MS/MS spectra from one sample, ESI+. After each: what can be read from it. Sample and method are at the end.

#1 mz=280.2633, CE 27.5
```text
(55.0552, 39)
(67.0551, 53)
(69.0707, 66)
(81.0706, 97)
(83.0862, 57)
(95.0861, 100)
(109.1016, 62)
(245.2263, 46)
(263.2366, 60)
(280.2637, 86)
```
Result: Tentatively the lipid FA 18:2 amide (C18H33NO, [M+H]+).
Peak assignments: m/z 55.0552 C4H7+ | m/z 67.0551 C5H7+ | m/z 69.0707 C5H9+ | m/z 81.0706 C6H9+ | m/z 83.0862 C6H11+ | m/z 95.0861 C7H11+ | m/z 109.1016 C8H13+ | m/z 245.2263 C18H29+ (loss of H2O + NH3) | m/z 263.2366 C18H31O+ (loss of NH3) | m/z 280.2637 C18H34NO+ precursor

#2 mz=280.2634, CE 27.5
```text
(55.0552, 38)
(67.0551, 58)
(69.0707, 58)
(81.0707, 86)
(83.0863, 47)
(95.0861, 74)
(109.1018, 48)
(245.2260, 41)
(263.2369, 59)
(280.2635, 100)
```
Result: Tentatively the lipid FA 18:2 amide (C18H33NO, [M+H]+).
Peak assignments: m/z 55.0552 C4H7+ | m/z 67.0551 C5H7+ | m/z 69.0707 C5H9+ | m/z 81.0707 C6H9+ | m/z 83.0863 C6H11+ | m/z 95.0861 C7H11+ | m/z 109.1018 C8H13+ | m/z 245.2260 C18H29+ (loss of H2O + NH3) | m/z 263.2369 C18H31O+ (loss of NH3) | m/z 280.2635 C18H34NO+ precursor

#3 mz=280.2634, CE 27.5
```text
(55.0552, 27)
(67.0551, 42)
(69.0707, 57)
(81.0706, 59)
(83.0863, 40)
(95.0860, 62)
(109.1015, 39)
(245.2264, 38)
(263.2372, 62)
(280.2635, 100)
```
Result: Tentatively the lipid FA 18:2 amide (C18H33NO, [M+H]+).
Peak assignments: m/z 55.0552 C4H7+ | m/z 67.0551 C5H7+ | m/z 69.0707 C5H9+ | m/z 81.0706 C6H9+ | m/z 83.0863 C6H11+ | m/z 95.0860 C7H11+ | m/z 109.1015 C8H13+ | m/z 245.2264 C18H29+ (loss of H2O + NH3) | m/z 263.2372 C18H31O+ (loss of NH3) | m/z 280.2635 C18H34NO+ precursor

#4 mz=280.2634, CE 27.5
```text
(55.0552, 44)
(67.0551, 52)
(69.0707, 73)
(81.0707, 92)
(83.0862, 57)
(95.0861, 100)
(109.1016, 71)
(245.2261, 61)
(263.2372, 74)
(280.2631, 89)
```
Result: Tentatively the lipid FA 18:2 amide (C18H33NO, [M+H]+).
Peak assignments: m/z 55.0552 C4H7+ | m/z 67.0551 C5H7+ | m/z 69.0707 C5H9+ | m/z 81.0707 C6H9+ | m/z 83.0862 C6H11+ | m/z 95.0861 C7H11+ | m/z 109.1016 C8H13+ | m/z 245.2261 C18H29+ (loss of H2O + NH3) | m/z 263.2372 C18H31O+ (loss of NH3) | m/z 280.2631 C18H34NO+ precursor

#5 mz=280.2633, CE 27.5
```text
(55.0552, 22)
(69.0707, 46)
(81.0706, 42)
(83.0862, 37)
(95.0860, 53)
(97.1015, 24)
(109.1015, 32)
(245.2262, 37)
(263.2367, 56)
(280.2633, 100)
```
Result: Tentatively the lipid FA 18:2 amide (C18H33NO, [M+H]+).
Peak assignments: m/z 55.0552 C4H7+ | m/z 69.0707 C5H9+ | m/z 81.0706 C6H9+ | m/z 83.0862 C6H11+ | m/z 95.0860 C7H11+ | m/z 97.1015 C7H13+ | m/z 109.1015 C8H13+ | m/z 245.2262 C18H29+ (loss of H2O + NH3) | m/z 263.2367 C18H31O+ (loss of NH3) | m/z 280.2633 C18H34NO+ precursor

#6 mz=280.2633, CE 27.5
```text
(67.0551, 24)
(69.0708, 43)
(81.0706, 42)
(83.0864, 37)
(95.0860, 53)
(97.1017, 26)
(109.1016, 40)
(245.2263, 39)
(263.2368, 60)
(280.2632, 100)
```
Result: Tentatively the lipid FA 18:2 amide (C18H33NO, [M+H]+).
Peak assignments: m/z 67.0551 C5H7+ | m/z 69.0708 C5H9+ | m/z 81.0706 C6H9+ | m/z 83.0864 C6H11+ | m/z 95.0860 C7H11+ | m/z 97.1017 C7H13+ | m/z 109.1016 C8H13+ | m/z 245.2263 C18H29+ (loss of H2O + NH3) | m/z 263.2368 C18H31O+ (loss of NH3) | m/z 280.2632 C18H34NO+ precursor

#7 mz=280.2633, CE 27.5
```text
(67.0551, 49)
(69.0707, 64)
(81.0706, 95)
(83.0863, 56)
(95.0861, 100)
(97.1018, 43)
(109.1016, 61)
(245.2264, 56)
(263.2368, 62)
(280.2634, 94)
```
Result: Tentatively the lipid FA 18:2 amide (C18H33NO, [M+H]+).
Peak assignments: m/z 67.0551 C5H7+ | m/z 69.0707 C5H9+ | m/z 81.0706 C6H9+ | m/z 83.0863 C6H11+ | m/z 95.0861 C7H11+ | m/z 97.1018 C7H13+ | m/z 109.1016 C8H13+ | m/z 245.2264 C18H29+ (loss of H2O + NH3) | m/z 263.2368 C18H31O+ (loss of NH3) | m/z 280.2634 C18H34NO+ precursor

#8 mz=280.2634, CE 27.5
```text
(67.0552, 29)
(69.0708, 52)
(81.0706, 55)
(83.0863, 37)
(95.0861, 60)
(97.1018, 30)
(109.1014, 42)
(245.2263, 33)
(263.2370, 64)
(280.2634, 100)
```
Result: Tentatively the lipid FA 18:2 amide (C18H33NO, [M+H]+).
Peak assignments: m/z 67.0552 C5H7+ | m/z 69.0708 C5H9+ | m/z 81.0706 C6H9+ | m/z 83.0863 C6H11+ | m/z 95.0861 C7H11+ | m/z 97.1018 C7H13+ | m/z 109.1014 C8H13+ | m/z 245.2263 C18H29+ (loss of H2O + NH3) | m/z 263.2370 C18H31O+ (loss of NH3) | m/z 280.2634 C18H34NO+ precursor

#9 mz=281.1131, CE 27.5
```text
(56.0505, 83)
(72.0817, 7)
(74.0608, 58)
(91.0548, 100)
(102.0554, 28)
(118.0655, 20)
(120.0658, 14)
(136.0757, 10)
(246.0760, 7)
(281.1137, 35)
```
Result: C13H17N2O5+; most likely C13H16N2O5 as [M+H]+. No structure assigned.
Peak assignments: m/z 56.0505 C3H6N+ | m/z 72.0817 C4H10N+ | m/z 74.0608 C3H8NO+ | m/z 91.0548 C7H7+ | m/z 102.0554 C4H8NO2+ | m/z 118.0655 C8H8N+ | m/z 120.0658 C4H10NO3+ | m/z 136.0757 C8H10NO+ | m/z 246.0760 C13H12NO4+ (loss of H2O + NH3) | m/z 281.1137 C13H17N2O5+ precursor

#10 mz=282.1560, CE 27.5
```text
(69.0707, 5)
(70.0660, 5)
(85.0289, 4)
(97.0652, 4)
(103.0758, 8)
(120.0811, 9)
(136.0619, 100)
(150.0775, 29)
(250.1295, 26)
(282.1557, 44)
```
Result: Best ion formula, uncertain: C12H20N5O3+.
Peak assignments: m/z 69.0707 C5H9+ | m/z 70.0660 C4H8N+ | m/z 103.0758 C5H11O2+ | m/z 120.0811 C8H10N+ | m/z 136.0619 C5H6N5+ | m/z 150.0775 C6H8N5+ | m/z 250.1295 C11H16N5O2+ (loss of CH4O) | m/z 282.1557 C12H20N5O3+ precursor

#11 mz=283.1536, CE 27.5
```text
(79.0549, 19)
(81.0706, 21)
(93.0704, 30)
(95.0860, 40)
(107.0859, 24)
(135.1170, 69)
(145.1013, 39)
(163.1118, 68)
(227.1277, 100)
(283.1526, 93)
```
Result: Candidate ion formulas, none certain: C15H23O5+ 0.78. The first would be C15H22O5 as [M+H]+. If C15H23O5+: assigned ions: 227.1277 C12H19O4+, 163.1118 C11H15O+, 145.1013 C11H13+, 135.1170 C10H15+, 107.0859 C8H11+, 95.0860 C7H11+, 93.0704 C7H9+, 81.0706 C6H9+, 79.0549 C6H7+. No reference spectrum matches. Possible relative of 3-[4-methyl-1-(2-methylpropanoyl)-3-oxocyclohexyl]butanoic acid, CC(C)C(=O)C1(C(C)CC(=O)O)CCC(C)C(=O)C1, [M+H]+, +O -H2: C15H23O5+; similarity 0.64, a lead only.

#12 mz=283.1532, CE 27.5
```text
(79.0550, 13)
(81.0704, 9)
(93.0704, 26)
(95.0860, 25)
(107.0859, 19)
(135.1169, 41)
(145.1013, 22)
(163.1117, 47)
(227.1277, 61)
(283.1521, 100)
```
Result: Fragments with one fitting formula: 163.1117 C11H15O+, 145.1013 C11H13+, 135.1169 C10H15+, 107.0859 C8H11+, 95.0860 C7H11+, 93.0704 C7H9+, 81.0704 C6H9+. Candidate ion formulas, none certain: C15H23O5+ 0.41. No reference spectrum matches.

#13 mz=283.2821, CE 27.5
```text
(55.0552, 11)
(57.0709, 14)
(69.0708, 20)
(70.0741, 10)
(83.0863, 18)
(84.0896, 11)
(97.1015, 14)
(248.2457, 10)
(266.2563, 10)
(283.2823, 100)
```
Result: Mass differences fit NH3 to 266.2563, H2O + NH3 to 248.2457. No confident formula. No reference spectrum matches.

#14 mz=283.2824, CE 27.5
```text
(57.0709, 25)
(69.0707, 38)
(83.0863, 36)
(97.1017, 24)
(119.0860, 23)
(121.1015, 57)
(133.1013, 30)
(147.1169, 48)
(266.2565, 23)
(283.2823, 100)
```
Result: Mass differences fit NH3 to 266.2565. No confident formula. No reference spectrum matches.

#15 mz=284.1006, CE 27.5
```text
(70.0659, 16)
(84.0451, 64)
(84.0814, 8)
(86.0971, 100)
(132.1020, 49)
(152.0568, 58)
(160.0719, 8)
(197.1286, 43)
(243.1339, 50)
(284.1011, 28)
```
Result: Fragments with one fitting formula: 132.1020 C6H14NO2+, 86.0971 C5H12N+, 84.0814 C5H10N+, 84.0451 C4H6NO+. Often a marker: 86.0971 (leucine or isoleucine immonium), 84.0451 (glutamate or glutamine fragment); isomers are possible. No confident formula. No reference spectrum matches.

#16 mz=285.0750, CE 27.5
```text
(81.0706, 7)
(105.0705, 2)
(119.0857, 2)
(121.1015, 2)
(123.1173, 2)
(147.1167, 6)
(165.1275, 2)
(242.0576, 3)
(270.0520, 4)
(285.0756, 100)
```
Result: Fragments with one fitting formula: 119.0857 C9H11+, 105.0705 C8H9+, 81.0706 C6H9+. No confident formula. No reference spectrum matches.

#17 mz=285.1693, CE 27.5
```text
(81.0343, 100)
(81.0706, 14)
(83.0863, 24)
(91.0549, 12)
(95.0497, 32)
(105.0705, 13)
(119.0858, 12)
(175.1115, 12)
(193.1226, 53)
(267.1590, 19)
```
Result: C15H25O5+; most likely C15H24O5 as [M+H]+. No structure assigned. Class: Fatty Acyls.
Ranked candidates for C15H24O5 [M+H]+: O=C(CCCCCCCc1ccco1)OCC(O)CO (in silico) 0.11 | CCC=CCC1C(=O)CCC1CC(=O)OCC(O)CO 0.10 | none of these 0.79
Peak assignments: m/z 81.0343 C5H5O+ | m/z 81.0706 C6H9+ | m/z 83.0863 C6H11+ | m/z 91.0549 C7H7+ | m/z 95.0497 C6H7O+ | m/z 105.0705 C8H9+ | m/z 119.0858 C9H11+ | m/z 175.1115 C12H15O+ | m/z 193.1226 C12H17O2+ (loss of C3H8O3) | m/z 267.1590 C15H23O4+ (loss of H2O)

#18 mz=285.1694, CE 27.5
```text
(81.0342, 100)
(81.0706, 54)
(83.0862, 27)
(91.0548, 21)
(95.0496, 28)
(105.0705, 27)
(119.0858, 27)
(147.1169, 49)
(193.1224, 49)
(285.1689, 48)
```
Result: C15H25O5+; most likely C15H24O5 as [M+H]+. No structure assigned.
Ranked candidates for C15H24O5 [M+H]+: O=C(CCCCCCCc1ccco1)OCC(O)CO (in silico) 0.11 | CCC=CCC1C(=O)CCC1CC(=O)OCC(O)CO 0.10 | none of these 0.79
Peak assignments: m/z 81.0342 C5H5O+ | m/z 81.0706 C6H9+ | m/z 83.0862 C6H11+ | m/z 91.0548 C7H7+ | m/z 95.0496 C6H7O+ | m/z 105.0705 C8H9+ | m/z 119.0858 C9H11+ | m/z 147.1169 C11H15+ | m/z 193.1224 C12H17O2+ (loss of C3H8O3) | m/z 285.1689 C15H25O5+ precursor

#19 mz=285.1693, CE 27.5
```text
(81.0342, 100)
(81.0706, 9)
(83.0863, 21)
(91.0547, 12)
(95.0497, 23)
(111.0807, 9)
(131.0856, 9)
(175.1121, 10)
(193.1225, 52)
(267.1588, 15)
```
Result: C15H25O5+; most likely C15H24O5 as [M+H]+. No structure assigned.
Ranked candidates for C15H24O5 [M+H]+: O=C(CCCCCCCc1ccco1)OCC(O)CO (in silico) 0.11 | CCC=CCC1C(=O)CCC1CC(=O)OCC(O)CO 0.10 | none of these 0.79
Peak assignments: m/z 81.0342 C5H5O+ | m/z 81.0706 C6H9+ | m/z 83.0863 C6H11+ | m/z 91.0547 C7H7+ | m/z 95.0497 C6H7O+ | m/z 111.0807 C7H11O+ | m/z 131.0856 C10H11+ | m/z 175.1121 C12H15O+ | m/z 193.1225 C12H17O2+ (loss of C3H8O3) | m/z 267.1588 C15H23O4+ (loss of H2O)

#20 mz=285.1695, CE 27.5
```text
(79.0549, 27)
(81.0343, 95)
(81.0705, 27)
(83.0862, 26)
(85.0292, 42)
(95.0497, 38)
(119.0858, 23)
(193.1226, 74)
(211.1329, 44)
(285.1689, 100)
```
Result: C15H25O5+; most likely C15H24O5 as [M+H]+. No structure assigned.
Ranked candidates for C15H24O5 [M+H]+: O=C(CCCCCCCc1ccco1)OCC(O)CO (in silico) 0.11 | CCC=CCC1C(=O)CCC1CC(=O)OCC(O)CO 0.10 | none of these 0.79
Peak assignments: m/z 79.0549 C6H7+ | m/z 81.0343 C5H5O+ | m/z 81.0705 C6H9+ | m/z 83.0862 C6H11+ | m/z 85.0292 C4H5O2+ | m/z 95.0497 C6H7O+ | m/z 119.0858 C9H11+ | m/z 193.1226 C12H17O2+ (loss of C3H8O3) | m/z 211.1329 C12H19O3+ (loss of C3H6O2) | m/z 285.1689 C15H25O5+ precursor

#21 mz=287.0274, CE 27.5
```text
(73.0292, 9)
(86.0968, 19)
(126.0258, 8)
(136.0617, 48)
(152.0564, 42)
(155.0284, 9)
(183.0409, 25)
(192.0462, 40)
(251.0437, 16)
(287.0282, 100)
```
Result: Fragments with one fitting formula: 136.0617 C5H6N5+, 86.0968 C5H12N+. Often a marker: 136.0617 (protonated adenine), 86.0968 (leucine or isoleucine immonium); isomers are possible. No confident formula. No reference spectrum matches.

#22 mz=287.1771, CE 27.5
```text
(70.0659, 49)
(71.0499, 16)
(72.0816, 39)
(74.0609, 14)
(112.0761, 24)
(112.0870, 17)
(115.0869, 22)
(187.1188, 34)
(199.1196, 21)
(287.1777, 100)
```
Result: Fragments with one fitting formula: 115.0869 C5H11N2O+, 112.0761 C6H10NO+. No confident formula. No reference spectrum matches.

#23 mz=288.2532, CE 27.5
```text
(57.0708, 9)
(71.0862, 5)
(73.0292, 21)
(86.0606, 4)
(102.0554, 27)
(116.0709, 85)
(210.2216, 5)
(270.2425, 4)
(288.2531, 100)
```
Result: [M+H]+ of C16H33NO3; probably 2-(dodecylamino)-3-hydroxybutanoic acid, CCCCCCCCCCCCNC(C(=O)O)C(C)O or a near isomer.
Ranked candidates for C16H33NO3 [M+H]+: 2-(dodecylamino)-3-hydroxybutanoic acid, CCCCCCCCCCCCNC(C(=O)O)C(C)O 0.34 | 3-[2-hydroxydodecyl(methyl)amino]propanoic acid, CCCCCCCCCCC(O)CN(C)CCC(=O)O 0.06 | none of these 0.60
Peak assignments: m/z 57.0708 C4H9+ | m/z 71.0862 C5H11+ | m/z 73.0292 C3H5O2+ | m/z 86.0606 C4H8NO+ | m/z 102.0554 C4H8NO2+ | m/z 116.0709 C5H10NO2+ | m/z 210.2216 C14H28N+ (loss of C2H6O3) | m/z 270.2425 C16H32NO2+ (loss of H2O) | m/z 288.2531 C16H34NO3+ precursor

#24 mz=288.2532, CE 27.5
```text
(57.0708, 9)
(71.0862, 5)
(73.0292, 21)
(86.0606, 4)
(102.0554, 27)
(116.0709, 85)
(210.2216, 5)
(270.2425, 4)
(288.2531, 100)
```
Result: [M+H]+ of C16H33NO3; probably 2-(dodecylamino)-3-hydroxybutanoic acid, CCCCCCCCCCCCNC(C(=O)O)C(C)O or a near isomer.
Ranked candidates for C16H33NO3 [M+H]+: 2-(dodecylamino)-3-hydroxybutanoic acid, CCCCCCCCCCCCNC(C(=O)O)C(C)O 0.34 | 3-[2-hydroxydodecyl(methyl)amino]propanoic acid, CCCCCCCCCCC(O)CN(C)CCC(=O)O 0.06 | none of these 0.60
Peak assignments: m/z 57.0708 C4H9+ | m/z 71.0862 C5H11+ | m/z 73.0292 C3H5O2+ | m/z 86.0606 C4H8NO+ | m/z 102.0554 C4H8NO2+ | m/z 116.0709 C5H10NO2+ | m/z 210.2216 C14H28N+ (loss of C2H6O3) | m/z 270.2425 C16H32NO2+ (loss of H2O) | m/z 288.2531 C16H34NO3+ precursor

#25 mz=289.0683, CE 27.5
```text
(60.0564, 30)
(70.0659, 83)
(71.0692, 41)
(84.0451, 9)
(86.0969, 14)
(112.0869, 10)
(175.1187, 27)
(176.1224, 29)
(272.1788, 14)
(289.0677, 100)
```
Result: Fragments with one fitting formula: 112.0869 C5H10N3+, 86.0969 C5H12N+, 84.0451 C4H6NO+. Often a marker: 86.0969 (leucine or isoleucine immonium); isomers are possible. No confident formula. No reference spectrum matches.

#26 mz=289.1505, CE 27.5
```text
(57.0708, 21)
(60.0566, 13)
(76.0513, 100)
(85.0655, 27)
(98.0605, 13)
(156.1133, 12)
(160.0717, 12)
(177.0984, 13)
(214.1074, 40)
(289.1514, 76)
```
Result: Fragments with one fitting formula: 156.1133 C7H14N3O+, 98.0605 C5H8NO+, 85.0655 C5H9O+. No confident formula. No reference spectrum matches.

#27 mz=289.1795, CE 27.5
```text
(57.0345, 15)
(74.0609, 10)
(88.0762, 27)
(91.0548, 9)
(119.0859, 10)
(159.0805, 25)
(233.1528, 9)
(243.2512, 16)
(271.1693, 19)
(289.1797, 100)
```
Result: Ion formula C18H25O3+; adduct and structure open.
Peak assignments: m/z 57.0345 C3H5O+ | m/z 91.0548 C7H7+ | m/z 119.0859 C9H11+ | m/z 159.0805 C11H11O+ | m/z 271.1693 C18H23O2+ (loss of H2O) | m/z 289.1797 C18H25O3+ precursor

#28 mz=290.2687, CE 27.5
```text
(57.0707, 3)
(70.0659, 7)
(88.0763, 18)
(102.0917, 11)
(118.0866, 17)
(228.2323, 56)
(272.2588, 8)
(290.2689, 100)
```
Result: Tentatively 2-[decyl-[2-(2-hydroxyethoxy)ethyl]amino]ethanol, CCCCCCCCCCN(CCO)CCOCCO or a related isomer (C16H35NO3, [M+H]+).
Ranked candidates for C16H35NO3 [M+H]+: 2-[decyl-[2-(2-hydroxyethoxy)ethyl]amino]ethanol, CCCCCCCCCCN(CCO)CCOCCO 0.68 | none of these 0.32
Peak assignments: m/z 57.0707 C4H9+ | m/z 70.0659 C4H8N+ | m/z 88.0763 C4H10NO+ | m/z 102.0917 C5H12NO+ | m/z 118.0866 C5H12NO2+ | m/z 228.2323 C14H30NO+ (loss of C2H6O2) | m/z 272.2588 C16H34NO2+ (loss of H2O) | m/z 290.2689 C16H36NO3+ precursor

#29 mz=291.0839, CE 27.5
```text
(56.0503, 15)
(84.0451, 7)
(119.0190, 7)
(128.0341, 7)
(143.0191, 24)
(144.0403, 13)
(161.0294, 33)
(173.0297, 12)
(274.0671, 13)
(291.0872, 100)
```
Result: Fragments with one fitting formula: 128.0341 C5H6NO3+. No confident formula. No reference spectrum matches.

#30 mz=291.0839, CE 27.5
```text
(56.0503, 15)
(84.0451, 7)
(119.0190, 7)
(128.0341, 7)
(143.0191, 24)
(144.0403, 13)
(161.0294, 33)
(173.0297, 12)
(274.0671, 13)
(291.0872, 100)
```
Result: Fragments with one fitting formula: 128.0341 C5H6NO3+. No confident formula. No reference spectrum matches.

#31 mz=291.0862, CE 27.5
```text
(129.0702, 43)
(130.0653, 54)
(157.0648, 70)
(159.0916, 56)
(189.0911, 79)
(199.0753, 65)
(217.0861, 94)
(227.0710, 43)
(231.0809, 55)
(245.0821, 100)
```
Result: C15H15O6+; most likely C15H14O6 as [M+H]+. No structure assigned.
Peak assignments: m/z 129.0702 C10H9+ | m/z 157.0648 C11H9O+ | m/z 189.0911 C12H13O2+ | m/z 199.0753 C13H11O2+ (loss of C2H4O4) | m/z 217.0861 C13H13O3+ (loss of C2H2O3) | m/z 227.0710 C14H11O3+ (loss of CH2O2 + H2O) | m/z 245.0821 C14H13O4+ (loss of CH2O2)

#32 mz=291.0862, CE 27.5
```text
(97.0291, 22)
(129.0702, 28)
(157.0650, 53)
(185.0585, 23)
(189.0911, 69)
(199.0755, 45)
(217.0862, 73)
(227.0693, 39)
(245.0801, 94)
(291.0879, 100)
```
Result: C15H15O6+; most likely C15H14O6 as [M+H]+. No structure assigned.
Peak assignments: m/z 97.0291 C5H5O2+ | m/z 129.0702 C10H9+ | m/z 157.0650 C11H9O+ | m/z 189.0911 C12H13O2+ | m/z 199.0755 C13H11O2+ (loss of C2H4O4) | m/z 217.0862 C13H13O3+ (loss of C2H2O3) | m/z 291.0879 C15H15O6+ precursor

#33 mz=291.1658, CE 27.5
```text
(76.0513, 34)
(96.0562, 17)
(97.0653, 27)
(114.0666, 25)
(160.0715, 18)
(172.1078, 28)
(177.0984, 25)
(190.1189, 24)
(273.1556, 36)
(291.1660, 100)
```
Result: Best ion formula, uncertain: C11H23N4O5+.
Peak assignments: m/z 96.0562 C4H6N3+ | m/z 97.0653 C6H9O+ | m/z 114.0666 C4H8N3O+ | m/z 160.0715 C5H10N3O3+ | m/z 172.1078 C7H14N3O2+ | m/z 177.0984 C5H13N4O3+ | m/z 190.1189 C7H16N3O3+ | m/z 273.1556 C11H21N4O4+ (loss of H2O) | m/z 291.1660 C11H23N4O5+ precursor

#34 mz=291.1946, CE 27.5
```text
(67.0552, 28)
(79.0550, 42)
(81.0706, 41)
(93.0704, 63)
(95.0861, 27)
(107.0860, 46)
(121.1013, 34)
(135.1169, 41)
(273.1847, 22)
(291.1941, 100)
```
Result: Mass differences fit H2O to 273.1847. Fragments with one fitting formula: 135.1169 C10H15+, 121.1013 C9H13+, 107.0860 C8H11+, 95.0861 C7H11+, 93.0704 C7H9+. No confident formula. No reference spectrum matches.

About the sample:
Source given for the study: Astragalus membranaceus
Acquired on: Q Exactive
Project: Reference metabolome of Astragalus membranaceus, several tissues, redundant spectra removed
